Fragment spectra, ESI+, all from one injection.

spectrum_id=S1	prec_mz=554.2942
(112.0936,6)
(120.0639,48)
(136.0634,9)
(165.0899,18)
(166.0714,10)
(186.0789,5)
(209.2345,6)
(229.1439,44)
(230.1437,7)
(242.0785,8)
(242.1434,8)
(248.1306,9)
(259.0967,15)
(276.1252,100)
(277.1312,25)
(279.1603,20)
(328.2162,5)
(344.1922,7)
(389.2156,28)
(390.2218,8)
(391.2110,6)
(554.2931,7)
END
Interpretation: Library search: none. No confident formula. Eluted at 4.3 min.

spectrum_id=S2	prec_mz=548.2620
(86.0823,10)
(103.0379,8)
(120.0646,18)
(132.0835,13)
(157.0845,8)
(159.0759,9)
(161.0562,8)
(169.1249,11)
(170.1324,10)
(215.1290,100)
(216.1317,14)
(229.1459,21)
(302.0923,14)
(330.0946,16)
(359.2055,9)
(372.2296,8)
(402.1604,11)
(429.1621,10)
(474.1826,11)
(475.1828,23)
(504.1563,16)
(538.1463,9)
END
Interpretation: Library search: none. No confident formula. Eluted at 4.3 min.

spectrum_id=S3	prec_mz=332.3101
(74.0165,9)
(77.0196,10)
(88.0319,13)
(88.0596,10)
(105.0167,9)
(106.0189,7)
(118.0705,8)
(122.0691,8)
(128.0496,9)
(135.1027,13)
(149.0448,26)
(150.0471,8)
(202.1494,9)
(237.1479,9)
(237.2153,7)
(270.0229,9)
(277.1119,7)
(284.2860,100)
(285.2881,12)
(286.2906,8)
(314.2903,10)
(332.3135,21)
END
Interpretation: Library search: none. No confident formula. Eluted at 6.6 min.

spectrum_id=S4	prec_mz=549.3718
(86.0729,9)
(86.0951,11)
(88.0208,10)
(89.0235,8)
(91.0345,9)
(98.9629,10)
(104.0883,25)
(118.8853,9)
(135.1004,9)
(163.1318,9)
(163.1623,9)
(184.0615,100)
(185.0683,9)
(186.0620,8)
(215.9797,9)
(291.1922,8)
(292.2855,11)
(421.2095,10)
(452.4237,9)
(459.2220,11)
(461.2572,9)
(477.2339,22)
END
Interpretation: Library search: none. No confident formula. Eluted at 7.0 min.

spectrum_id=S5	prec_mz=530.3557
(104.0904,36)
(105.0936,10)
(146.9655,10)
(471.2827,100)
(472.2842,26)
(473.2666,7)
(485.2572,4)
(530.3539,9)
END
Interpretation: Best ion formula, uncertain: C26H54NNaO6P+. Likely class: Glycerophospholipids. Estimated probability 0.59. Eluted at 7.1 min.
Assigned peaks: 471.2827 C23H45NaO6P+ (C3H9N lost); 530.3539 precursor

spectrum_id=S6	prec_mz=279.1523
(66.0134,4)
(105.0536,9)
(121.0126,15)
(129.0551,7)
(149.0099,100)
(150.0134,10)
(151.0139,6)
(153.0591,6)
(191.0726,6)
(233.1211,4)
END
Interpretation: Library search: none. No confident formula. Eluted at 7.3 min.

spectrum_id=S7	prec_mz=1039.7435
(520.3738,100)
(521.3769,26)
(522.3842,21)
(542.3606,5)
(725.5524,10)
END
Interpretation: Best ion formula, uncertain: C54H109N2O12P2+. This ion alone may not settle the call. Some main peaks are unassigned, so the spectrum may be mixed. Eluted at 8.4 min.

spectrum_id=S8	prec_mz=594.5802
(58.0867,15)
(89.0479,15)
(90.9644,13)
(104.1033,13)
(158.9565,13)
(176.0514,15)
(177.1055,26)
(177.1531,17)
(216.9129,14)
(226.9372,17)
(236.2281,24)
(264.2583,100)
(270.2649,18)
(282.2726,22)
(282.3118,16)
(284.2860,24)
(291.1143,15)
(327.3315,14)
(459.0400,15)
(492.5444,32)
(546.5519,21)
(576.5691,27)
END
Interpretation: Best ion formula, uncertain: C38H76NO3+. Some main peaks are unassigned, so the spectrum may be mixed. Eluted at 10.8 min.

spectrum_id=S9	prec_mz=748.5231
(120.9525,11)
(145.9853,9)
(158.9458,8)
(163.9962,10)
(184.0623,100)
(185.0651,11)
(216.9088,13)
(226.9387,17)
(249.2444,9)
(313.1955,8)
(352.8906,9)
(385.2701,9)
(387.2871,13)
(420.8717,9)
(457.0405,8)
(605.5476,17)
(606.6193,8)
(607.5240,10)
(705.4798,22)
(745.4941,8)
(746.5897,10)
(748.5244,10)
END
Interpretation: Tentatively the lipid PE O-36:4 (C41H76NO7P, [M+Na]+). This ion alone may not settle the call. Estimated probability 0.67. Eluted at 13.2 min.
Assigned peaks: 158.9458 C2HNaO5P+; 163.9962 C5H3NNaO4+; 313.1955 C24H25+; 705.4798 C39H71NaO7P+ (C2H5N lost); 748.5244 precursor

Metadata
Organism: Homo sapiens
Instrument: maXis
Preparation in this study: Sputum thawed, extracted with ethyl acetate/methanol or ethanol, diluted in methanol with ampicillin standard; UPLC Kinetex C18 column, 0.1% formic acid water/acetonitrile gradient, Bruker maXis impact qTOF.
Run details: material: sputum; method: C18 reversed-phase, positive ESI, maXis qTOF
Title: Cross Sectional CF Sputum Samples
Keywords: cystic fibrosis, sputum
Repository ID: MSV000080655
